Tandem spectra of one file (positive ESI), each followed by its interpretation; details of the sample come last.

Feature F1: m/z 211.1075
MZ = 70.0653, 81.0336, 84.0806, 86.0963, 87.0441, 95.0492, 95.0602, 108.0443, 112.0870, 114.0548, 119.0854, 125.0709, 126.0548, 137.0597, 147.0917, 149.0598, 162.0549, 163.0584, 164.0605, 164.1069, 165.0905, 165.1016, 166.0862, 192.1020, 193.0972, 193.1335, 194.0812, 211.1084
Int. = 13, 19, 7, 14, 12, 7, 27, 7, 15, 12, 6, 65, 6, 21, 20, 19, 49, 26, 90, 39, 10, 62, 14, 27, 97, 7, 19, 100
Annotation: Mass differences fit NH3 to 194.0812, H2O to 193.0972, CH2O2 to 165.1016, CH2O2 + H2O to 147.0917. Assigned ions: 193.0972 C10H13N2O2+, 165.1016 C9H13N2O+, 162.0549 C9H8NO2+, 125.0709 C6H9N2O+. Best ion formula, uncertain: C10H15N2O3+. tR 1.6 min.

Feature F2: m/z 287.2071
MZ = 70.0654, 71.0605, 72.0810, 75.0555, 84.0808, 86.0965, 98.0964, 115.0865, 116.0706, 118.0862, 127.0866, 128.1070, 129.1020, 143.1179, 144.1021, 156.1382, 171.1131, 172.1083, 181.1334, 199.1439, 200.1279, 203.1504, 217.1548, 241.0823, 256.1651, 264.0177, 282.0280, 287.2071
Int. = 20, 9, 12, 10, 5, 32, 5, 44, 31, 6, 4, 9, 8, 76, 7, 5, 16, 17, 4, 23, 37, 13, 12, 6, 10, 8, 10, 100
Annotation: Mass differences fit CH5N to 256.1651. Assigned ions: 200.1279 C10H18NO3+, 143.1179 C7H15N2O+, 115.0865 C5H11N2O+. Ion C13H27N4O3+, likely [M+H]+ of C13H26N4O3; structure open. tR 1.7 min.
Structure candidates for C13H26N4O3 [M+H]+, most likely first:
- CCCCC(=O)NC(CCCNC(=NC)NC)C(=O)O (in silico), p=0.10
- none of these, p=0.90

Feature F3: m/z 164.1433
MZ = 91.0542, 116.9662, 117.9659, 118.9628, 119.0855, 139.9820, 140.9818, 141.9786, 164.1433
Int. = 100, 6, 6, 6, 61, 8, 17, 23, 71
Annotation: Mass differences fit C2H7N to 119.0855. Best ion formula, uncertain: C11H18N+. This spectrum alone may not be enough to confirm it. tR 1.7 min.

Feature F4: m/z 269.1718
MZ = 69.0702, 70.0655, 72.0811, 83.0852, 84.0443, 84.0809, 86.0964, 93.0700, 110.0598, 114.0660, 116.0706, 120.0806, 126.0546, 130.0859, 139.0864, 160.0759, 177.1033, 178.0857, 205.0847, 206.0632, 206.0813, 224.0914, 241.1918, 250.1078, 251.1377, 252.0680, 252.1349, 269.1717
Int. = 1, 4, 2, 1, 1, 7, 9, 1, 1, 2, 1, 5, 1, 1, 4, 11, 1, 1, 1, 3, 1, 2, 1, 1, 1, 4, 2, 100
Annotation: Small ions: 120.0806 C8H10N+, 114.0660 C4H8N3O+, 86.0964 C5H12N+, 83.0852 C6H11+, 72.0811 C4H10N+. Ranked ion formulas (unconfirmed): C11H21N6O2+ (score 0.10, explains 77%). tR 1.7 min.

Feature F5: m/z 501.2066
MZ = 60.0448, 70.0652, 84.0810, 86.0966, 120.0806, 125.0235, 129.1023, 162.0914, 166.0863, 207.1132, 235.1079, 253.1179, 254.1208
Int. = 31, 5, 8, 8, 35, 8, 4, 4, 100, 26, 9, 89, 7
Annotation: Small ions: 125.0235 C6H5O3+, 120.0806 C8H10N+, 86.0966 C5H12N+, 84.0810 C5H10N+, 60.0448 C2H6NO+. Ranked ion formulas (unconfirmed): C22H33N2O11+ (score 0.46, explains 96%). tR 1.8 min.

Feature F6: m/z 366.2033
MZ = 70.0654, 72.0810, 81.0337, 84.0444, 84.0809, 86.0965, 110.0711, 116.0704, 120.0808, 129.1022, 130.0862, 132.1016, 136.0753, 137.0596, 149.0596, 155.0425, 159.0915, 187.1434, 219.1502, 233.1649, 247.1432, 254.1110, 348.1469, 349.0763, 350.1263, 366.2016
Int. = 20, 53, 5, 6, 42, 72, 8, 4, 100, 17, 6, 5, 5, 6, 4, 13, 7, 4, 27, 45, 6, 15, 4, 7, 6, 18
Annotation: Peaks explained: 233.1649 C14H21N2O+, 120.0808 C8H10N+, 86.0965 C5H12N+, 72.0810 C4H10N+. [M+H]+ of C18H27N3O5; a weak lead is Ser-Leu-Phe, CC(C)CC(NC(=O)C(N)CO)C(=O)NC(Cc1ccccc1)C(=O)O or something close to it. tR 1.8 min.

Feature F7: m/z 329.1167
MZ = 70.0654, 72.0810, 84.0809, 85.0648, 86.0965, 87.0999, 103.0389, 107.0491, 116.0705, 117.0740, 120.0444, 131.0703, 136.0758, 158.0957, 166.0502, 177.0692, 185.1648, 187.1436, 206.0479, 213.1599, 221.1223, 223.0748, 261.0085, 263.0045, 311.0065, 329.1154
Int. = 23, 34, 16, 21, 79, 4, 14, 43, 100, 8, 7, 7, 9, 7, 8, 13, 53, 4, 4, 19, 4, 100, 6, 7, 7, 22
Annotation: Small ions: 116.0705 C5H10NO2+, 107.0491 C7H7O+, 86.0965 C5H12N+, 72.0810 C4H10N+, 70.0654 C4H8N+. Ranked ion formulas (unconfirmed): C14H21N2O5S+ (score 0.10, explains 94%). tR 1.8 min.

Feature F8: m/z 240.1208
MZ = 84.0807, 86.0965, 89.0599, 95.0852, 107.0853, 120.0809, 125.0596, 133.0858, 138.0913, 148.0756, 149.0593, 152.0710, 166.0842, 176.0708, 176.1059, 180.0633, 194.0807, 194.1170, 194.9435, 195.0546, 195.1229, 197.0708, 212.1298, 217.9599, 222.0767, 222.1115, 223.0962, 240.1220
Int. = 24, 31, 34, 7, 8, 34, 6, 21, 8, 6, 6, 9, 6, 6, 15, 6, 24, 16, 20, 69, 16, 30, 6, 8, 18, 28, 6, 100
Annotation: Mass differences fit H2O to 222.1115, CH2O2 + H2O to 176.1059. Best ion formula, uncertain: C10H19NNaO4+. This ion alone may not settle the call. tR 1.8 min.

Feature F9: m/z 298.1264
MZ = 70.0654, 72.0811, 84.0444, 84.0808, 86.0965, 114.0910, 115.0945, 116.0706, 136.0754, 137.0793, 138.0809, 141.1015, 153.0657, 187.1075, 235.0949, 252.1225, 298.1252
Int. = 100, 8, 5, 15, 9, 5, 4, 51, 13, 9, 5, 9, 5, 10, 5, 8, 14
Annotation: Assigned ions: 116.0706 C5H10NO2+, 70.0654 C4H8N+. Ion C14H20NO6+, likely [M+H]+ of C14H19NO6; structure open. tR 1.8 min.

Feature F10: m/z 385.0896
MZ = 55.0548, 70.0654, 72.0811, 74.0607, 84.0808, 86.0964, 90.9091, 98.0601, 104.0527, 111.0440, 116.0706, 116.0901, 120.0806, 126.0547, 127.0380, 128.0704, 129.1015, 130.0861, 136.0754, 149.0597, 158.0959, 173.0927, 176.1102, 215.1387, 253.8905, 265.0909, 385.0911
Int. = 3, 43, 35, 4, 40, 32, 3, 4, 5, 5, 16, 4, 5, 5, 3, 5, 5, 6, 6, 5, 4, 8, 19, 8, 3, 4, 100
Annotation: Small ions: 116.0706 C5H10NO2+, 86.0964 C5H12N+, 84.0808 C5H10N+, 72.0811 C4H10N+, 70.0654 C4H8N+. Ranked ion formulas (unconfirmed): C12H21N2O10S+ (score 0.25, explains 100%). tR 1.8 min.

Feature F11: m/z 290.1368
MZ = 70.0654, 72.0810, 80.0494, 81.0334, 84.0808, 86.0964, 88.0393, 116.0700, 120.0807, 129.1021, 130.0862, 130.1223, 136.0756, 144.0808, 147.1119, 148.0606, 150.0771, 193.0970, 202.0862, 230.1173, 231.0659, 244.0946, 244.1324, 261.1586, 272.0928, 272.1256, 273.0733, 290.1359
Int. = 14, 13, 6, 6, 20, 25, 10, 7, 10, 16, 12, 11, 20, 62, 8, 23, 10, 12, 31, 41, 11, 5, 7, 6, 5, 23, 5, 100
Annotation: Mass differences fit H2O to 272.1256, CH2O2 to 244.1324. Ranked ion formulas (unconfirmed): C16H20NO4+ (score 0.82, explains 78%). Top candidate: [M+H]+ of C16H19NO4. If C16H20NO4+: fragment formulas: 230.1173 C14H16NO2+, 202.0862 C12H12NO2+, 144.0808 C10H10N+. tR 1.9 min.

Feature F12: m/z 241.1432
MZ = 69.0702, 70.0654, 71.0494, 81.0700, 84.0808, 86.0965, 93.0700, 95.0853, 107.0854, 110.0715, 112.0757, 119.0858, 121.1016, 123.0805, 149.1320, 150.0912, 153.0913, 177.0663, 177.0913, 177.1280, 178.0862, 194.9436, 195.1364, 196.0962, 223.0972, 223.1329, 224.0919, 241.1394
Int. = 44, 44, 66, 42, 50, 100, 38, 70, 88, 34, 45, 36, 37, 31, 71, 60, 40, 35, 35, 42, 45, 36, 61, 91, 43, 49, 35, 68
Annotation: Mass differences fit H2O to 223.1329, CH2O2 + H2O to 177.1280, C6H10O4 to 95.0853. Small ions: 149.1320 C11H17+, 107.0854 C8H11+, 95.0853 C7H11+, 86.0965 C5H12N+, 71.0494 C4H7O+. tR 1.9 min.

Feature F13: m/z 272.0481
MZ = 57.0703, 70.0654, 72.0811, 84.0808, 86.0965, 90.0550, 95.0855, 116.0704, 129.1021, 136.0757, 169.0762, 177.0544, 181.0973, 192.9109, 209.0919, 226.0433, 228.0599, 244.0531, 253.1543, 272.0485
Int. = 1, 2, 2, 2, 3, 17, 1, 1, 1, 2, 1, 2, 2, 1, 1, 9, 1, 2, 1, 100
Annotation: Mass differences fit CO to 244.0531, CH2O2 to 226.0433. Ranked ion formulas (unconfirmed): C13H10N3O2S+ (score 0.86, explains 63%). Top candidate: [M+H]+ of C13H9N3O2S. If C13H10N3O2S+: fragment formulas: 244.0531 C12H10N3OS+, 226.0433 C12H8N3S+. tR 1.9 min.

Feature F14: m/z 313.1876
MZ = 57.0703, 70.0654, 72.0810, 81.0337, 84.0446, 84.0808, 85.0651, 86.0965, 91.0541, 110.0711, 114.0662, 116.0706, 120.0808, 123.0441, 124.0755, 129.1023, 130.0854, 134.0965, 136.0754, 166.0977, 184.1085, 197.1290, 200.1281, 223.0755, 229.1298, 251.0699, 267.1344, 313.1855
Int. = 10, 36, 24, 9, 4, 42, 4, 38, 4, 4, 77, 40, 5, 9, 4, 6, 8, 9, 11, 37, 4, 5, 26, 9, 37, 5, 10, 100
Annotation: Small ions: 116.0706 C5H10NO2+, 114.0662 C4H8N3O+, 86.0965 C5H12N+, 84.0808 C5H10N+, 70.0654 C4H8N+. Ranked ion formulas (unconfirmed): C14H25N4O4+ (score 0.08, explains 94%). tR 1.9 min.

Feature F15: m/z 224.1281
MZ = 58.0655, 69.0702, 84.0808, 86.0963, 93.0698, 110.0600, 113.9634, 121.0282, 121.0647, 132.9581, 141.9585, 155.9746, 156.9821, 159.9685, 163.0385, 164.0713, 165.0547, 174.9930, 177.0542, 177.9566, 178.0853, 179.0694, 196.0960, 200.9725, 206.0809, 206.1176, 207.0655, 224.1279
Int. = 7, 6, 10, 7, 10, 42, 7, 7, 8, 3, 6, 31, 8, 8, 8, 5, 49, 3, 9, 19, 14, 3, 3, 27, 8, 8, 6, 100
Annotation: Mass differences fit H2O to 206.1176, C3H9N to 165.0547. Best ion formula, uncertain: C12H18NO3+. tR 1.9 min.

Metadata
Organism: Homo sapiens
MS platform: Q Exactive
Study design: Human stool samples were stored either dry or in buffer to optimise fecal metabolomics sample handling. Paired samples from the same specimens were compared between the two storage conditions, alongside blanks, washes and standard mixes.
Treatment: stored dry (no buffer)
Material: stool
Method: C18 RP UHPLC positive, Q Exactive
Data set: Neurogerm Core buffer-stored samples.
Repository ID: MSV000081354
